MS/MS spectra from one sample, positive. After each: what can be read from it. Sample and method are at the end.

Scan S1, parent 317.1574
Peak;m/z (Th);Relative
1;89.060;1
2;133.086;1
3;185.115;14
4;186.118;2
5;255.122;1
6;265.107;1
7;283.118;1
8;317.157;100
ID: Small ions: 89.060 C4H9O2+. RT 4.7 min.

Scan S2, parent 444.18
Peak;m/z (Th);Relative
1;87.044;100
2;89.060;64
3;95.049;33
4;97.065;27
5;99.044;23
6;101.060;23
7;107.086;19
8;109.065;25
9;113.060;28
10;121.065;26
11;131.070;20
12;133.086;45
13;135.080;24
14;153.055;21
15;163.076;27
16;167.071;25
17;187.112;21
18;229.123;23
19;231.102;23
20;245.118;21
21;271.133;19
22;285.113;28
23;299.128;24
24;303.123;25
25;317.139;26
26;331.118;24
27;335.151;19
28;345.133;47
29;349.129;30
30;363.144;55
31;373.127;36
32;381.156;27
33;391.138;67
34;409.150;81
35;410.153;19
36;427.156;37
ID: Small ions: 107.086 C8H11+, 89.060 C4H9O2+, 87.044 C4H7O2+. RT 4.7 min.

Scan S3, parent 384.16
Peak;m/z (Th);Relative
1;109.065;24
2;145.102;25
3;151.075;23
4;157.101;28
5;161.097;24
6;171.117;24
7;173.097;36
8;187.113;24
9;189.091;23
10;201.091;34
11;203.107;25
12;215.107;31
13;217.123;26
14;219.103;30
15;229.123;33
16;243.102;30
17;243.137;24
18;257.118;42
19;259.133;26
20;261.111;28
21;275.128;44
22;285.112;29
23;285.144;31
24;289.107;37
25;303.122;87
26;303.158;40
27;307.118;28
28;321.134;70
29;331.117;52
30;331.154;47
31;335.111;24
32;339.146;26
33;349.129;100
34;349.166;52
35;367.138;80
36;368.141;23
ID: Probably not a sample metabolite as such: calcium adduct ion, CaC13H32N2O6S+. This scan alone may not settle the call. (p = 0.70). RT 4.8 min.

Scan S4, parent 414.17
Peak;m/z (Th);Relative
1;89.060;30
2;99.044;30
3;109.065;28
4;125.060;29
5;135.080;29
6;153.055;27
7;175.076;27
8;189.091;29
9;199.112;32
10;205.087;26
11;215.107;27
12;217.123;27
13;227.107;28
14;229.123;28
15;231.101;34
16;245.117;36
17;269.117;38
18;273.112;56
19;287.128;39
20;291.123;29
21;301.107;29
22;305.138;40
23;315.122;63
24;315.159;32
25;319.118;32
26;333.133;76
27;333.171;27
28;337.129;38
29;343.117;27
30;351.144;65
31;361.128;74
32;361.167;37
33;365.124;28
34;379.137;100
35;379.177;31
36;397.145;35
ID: Reads as metal adduct ion. (p = 0.71). RT 4.8 min.

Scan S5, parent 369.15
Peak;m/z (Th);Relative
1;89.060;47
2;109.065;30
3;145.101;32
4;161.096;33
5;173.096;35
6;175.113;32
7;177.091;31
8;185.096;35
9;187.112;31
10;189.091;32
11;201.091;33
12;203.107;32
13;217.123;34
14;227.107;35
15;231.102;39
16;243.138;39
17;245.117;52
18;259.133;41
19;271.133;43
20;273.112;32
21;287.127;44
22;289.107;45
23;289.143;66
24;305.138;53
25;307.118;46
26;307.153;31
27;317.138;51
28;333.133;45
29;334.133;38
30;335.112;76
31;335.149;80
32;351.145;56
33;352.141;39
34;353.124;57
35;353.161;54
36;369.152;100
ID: Reads as metal adduct ion. (p = 0.51). RT 4.8 min.

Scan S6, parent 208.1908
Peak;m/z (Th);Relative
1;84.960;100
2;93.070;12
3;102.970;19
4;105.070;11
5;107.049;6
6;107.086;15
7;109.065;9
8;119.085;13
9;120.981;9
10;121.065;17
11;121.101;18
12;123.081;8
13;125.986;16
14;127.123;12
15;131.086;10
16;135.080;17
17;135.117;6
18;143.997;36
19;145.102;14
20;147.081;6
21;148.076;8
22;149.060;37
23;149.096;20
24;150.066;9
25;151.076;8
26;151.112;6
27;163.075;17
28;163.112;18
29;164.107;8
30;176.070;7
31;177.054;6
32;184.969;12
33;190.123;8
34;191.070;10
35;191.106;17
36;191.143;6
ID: No confident match or formula. RT 4.8 min.

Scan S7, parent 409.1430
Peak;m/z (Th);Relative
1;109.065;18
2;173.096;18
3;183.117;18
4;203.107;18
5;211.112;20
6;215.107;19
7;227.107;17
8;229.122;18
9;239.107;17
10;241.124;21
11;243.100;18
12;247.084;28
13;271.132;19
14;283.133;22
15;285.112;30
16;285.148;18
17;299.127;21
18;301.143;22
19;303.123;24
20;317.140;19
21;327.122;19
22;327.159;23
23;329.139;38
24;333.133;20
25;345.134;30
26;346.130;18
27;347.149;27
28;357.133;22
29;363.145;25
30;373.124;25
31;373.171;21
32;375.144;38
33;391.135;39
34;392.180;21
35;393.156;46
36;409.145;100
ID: Reads as metal adduct ion. (p = 0.60). RT 4.8 min.

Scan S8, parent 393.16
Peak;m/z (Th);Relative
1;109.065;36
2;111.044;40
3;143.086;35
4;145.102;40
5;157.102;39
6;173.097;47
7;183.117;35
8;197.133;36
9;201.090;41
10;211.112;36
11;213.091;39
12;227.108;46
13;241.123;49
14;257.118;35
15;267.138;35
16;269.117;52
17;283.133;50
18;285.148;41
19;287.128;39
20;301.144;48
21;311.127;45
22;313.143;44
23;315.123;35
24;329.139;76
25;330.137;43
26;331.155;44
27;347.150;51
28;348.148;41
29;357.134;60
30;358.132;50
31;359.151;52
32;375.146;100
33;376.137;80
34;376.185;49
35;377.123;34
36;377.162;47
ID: Reads as metal adduct ion. (p = 0.64). RT 4.8 min.

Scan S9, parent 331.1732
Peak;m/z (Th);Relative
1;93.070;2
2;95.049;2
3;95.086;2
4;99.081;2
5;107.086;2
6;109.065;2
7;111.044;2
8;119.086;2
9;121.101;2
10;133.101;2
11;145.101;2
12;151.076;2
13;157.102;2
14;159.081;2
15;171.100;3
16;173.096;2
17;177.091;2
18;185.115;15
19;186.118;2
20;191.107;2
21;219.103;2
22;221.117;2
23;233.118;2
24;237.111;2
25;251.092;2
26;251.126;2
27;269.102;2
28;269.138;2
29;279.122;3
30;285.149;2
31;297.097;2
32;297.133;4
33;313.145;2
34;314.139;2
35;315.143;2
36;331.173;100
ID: Small ions: 157.102 C12H13+, 145.101 C11H13+, 133.101 C10H13+, 121.101 C9H13+, 119.086 C9H11+, 107.086 C8H11+, 95.086 C7H11+, 93.070 C7H9+. RT 4.8 min.

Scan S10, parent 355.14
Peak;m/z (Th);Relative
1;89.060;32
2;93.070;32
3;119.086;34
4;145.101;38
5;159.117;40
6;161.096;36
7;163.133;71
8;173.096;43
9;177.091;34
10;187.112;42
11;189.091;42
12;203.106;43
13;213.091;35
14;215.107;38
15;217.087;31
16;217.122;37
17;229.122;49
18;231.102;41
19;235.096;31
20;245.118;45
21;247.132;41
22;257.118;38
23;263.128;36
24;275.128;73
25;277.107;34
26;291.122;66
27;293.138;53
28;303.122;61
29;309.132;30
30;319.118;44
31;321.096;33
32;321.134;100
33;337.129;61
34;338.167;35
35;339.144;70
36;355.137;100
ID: Probably not a sample metabolite as such: calcium adduct ion, CaC14H28O6Na+. (p = 0.67). RT 4.8 min.

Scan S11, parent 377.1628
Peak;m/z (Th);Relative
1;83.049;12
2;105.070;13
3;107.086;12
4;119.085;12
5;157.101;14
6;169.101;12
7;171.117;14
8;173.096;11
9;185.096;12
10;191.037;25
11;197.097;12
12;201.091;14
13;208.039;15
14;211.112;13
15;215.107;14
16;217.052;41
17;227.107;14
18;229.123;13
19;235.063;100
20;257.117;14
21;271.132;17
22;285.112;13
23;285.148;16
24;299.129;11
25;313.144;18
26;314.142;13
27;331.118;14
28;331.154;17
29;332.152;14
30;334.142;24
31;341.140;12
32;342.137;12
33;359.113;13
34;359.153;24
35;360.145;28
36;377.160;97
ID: Small ions: 171.117 C13H15+, 157.101 C12H13+, 119.085 C9H11+, 107.086 C8H11+, 105.070 C8H9+. RT 4.9 min.

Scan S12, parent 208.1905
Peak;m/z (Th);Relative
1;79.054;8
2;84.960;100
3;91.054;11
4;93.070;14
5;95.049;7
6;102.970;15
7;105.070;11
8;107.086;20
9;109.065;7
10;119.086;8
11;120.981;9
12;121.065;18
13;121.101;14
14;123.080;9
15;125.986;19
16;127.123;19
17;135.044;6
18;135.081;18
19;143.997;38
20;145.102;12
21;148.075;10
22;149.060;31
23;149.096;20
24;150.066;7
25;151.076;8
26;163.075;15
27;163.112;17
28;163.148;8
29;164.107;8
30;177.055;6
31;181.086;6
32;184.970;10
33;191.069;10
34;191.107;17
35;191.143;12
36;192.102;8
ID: Reads as inorganic or metal-containing ion. This scan alone may not settle the call. (p = 0.78). RT 4.9 min.

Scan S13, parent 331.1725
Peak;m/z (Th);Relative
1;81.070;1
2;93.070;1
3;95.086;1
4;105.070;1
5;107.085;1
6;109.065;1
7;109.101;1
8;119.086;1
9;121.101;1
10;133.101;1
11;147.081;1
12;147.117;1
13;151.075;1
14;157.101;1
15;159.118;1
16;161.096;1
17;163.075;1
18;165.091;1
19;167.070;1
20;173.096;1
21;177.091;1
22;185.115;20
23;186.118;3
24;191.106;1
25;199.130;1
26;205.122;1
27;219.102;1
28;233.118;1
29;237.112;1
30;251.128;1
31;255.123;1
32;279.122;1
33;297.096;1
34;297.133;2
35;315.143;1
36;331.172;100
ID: Unassigned. RT 4.9 min.

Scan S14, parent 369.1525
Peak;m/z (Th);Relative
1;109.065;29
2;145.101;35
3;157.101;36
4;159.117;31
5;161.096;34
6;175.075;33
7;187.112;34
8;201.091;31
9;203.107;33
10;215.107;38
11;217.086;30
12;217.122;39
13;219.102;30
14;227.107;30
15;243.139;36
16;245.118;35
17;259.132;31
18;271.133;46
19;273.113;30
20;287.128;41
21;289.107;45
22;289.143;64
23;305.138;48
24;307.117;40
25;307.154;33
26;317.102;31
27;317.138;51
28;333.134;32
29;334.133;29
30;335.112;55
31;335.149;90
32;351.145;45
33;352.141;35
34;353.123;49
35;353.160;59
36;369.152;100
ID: Reads as metal adduct ion. (p = 0.51). RT 4.9 min.

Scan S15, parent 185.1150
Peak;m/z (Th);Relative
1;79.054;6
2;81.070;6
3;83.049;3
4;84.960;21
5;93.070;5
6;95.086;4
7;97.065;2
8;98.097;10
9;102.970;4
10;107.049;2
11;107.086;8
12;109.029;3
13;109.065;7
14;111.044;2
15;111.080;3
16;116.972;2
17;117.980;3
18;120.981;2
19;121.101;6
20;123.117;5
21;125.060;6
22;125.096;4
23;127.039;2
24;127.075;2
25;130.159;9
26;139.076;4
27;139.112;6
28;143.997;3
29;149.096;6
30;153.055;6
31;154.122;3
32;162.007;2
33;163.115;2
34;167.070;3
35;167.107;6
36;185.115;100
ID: Unknown. RT 4.9 min.

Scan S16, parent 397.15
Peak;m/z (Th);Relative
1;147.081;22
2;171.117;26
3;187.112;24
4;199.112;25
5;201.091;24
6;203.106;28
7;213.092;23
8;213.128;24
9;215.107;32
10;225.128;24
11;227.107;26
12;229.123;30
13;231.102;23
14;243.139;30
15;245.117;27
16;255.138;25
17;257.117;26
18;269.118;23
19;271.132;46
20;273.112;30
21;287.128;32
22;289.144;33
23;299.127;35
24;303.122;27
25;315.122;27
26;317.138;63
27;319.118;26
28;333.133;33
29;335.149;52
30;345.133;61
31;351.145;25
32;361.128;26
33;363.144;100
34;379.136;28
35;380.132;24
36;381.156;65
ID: Reads as metal adduct ion. (p = 0.77). RT 4.9 min.

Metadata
Source given for the study: environmental samples
MS platform: Q Exactive
Preparation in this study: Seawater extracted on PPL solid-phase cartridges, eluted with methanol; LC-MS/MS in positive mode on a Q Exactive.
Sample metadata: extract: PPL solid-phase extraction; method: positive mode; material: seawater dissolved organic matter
Project: Marine DOM Hawaii K-Bay Survey
Accession: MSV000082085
